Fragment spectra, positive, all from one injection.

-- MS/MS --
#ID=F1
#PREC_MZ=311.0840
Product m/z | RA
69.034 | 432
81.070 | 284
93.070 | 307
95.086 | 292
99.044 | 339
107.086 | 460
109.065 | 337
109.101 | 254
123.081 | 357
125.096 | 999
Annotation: Low-mass fragments fit 109.101 C8H13+, 107.086 C8H11+, 95.086 C7H11+, 93.070 C7H9+, 81.070 C6H9+, 69.034 C4H5O+. Candidate ion formulas, none certain: C18H16O3P+, score 0.41; C19H16ClO2+, score 0.39. Retention time: 197 s.

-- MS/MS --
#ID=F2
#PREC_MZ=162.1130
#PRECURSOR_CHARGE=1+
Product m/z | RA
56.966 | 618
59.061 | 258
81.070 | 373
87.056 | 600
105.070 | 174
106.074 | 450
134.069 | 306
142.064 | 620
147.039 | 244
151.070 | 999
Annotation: Tentative composition C7H16NO3+. Much of the strong signal is not assigned to this ion. Retention time: 197 s.

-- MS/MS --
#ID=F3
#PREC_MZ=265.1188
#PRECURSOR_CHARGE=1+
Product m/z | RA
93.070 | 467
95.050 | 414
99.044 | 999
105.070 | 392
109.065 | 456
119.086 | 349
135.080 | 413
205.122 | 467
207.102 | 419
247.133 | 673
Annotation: Likely Phenylacetylglutamine, NC(=O)CCC(NC(=O)Cc1ccccc1)C(=O)O (C13H16N2O4, [M+H]+). Likely class: Carboxylic acids and derivatives. This scan alone may not settle the call. Estimated probability 0.75. Retention time: 197 s.
Annotated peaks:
93.070 = C7H9+ from *Cc1ccccc1
95.050 = C6H7O+
99.044 = C5H7O2+
105.070 = C8H9+
109.065 = C7H9O+
119.086 = C9H11+
135.080 = C9H11O+
207.102 = C12H15O3+
Possible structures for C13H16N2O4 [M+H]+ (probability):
Phenylacetylglutamine, NC(=O)CCC(NC(=O)Cc1ccccc1)C(=O)O: 0.75
none of these: 0.25

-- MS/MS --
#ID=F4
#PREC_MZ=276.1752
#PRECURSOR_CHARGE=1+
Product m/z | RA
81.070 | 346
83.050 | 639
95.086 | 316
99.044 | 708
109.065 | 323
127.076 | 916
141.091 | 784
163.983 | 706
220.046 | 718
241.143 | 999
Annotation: Tentative composition C20H22N+. The call may need more than this one scan. Much of the strong signal is not assigned to this ion. Retention time: 198 s.

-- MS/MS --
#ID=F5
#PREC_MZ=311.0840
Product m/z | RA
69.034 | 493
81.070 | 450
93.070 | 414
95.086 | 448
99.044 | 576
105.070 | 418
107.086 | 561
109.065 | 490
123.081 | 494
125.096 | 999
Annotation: Low-mass fragments fit 107.086 C8H11+, 105.070 C8H9+, 95.086 C7H11+, 93.070 C7H9+, 81.070 C6H9+, 69.034 C4H5O+. Candidate ion formulas, none certain: C18H16O3P+, score 0.41; C19H16ClO2+, score 0.39. Retention time: 198 s.

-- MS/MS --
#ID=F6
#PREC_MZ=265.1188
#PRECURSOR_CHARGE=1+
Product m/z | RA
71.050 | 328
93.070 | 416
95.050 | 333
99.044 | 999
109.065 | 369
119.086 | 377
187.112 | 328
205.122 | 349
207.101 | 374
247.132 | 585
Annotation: Likely Phenylacetylglutamine, NC(=O)CCC(NC(=O)Cc1ccccc1)C(=O)O (C13H16N2O4, [M+H]+). Likely class: Carboxylic acids and derivatives. This scan alone may not settle the call. Estimated probability 0.75. Retention time: 198 s.
Annotated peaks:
71.050 = C4H7O+
93.070 = C7H9+ from *Cc1ccccc1
95.050 = C6H7O+
99.044 = C5H7O2+
109.065 = C7H9O+
119.086 = C9H11+
207.101 = C12H15O3+
Possible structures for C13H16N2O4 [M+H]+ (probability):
Phenylacetylglutamine, NC(=O)CCC(NC(=O)Cc1ccccc1)C(=O)O: 0.75
none of these: 0.25

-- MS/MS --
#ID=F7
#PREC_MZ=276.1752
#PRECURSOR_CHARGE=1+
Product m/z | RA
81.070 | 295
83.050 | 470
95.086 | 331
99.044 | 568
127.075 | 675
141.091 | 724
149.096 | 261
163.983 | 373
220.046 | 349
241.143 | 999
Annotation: Low-mass fragments fit 95.086 C7H11+, 83.050 C5H7O+, 81.070 C6H9+. Retention time: 198 s.

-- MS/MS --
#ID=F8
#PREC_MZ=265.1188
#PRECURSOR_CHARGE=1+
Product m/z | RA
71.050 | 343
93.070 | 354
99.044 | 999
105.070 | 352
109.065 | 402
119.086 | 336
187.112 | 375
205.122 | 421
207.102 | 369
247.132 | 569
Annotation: Likely Phenylacetylglutamine, NC(=O)CCC(NC(=O)Cc1ccccc1)C(=O)O (C13H16N2O4, [M+H]+). Likely class: Carboxylic acids and derivatives. This scan alone may not settle the call. Estimated probability 0.75. Retention time: 199 s.
Annotated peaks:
71.050 = C4H7O+
93.070 = C7H9+ from *Cc1ccccc1
99.044 = C5H7O2+
105.070 = C8H9+
109.065 = C7H9O+
119.086 = C9H11+
207.102 = C12H15O3+
Possible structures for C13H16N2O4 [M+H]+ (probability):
Phenylacetylglutamine, NC(=O)CCC(NC(=O)Cc1ccccc1)C(=O)O: 0.75
none of these: 0.25

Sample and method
Source given for the study: chemicals
Acquired on: Q Exactive Plus
Sample metadata: dose: 0.1 uM; setting: Floor surface; material: phenylacetyl L-glutamine; time: 45 min
Data set: Swabbing Project Massive Documents data
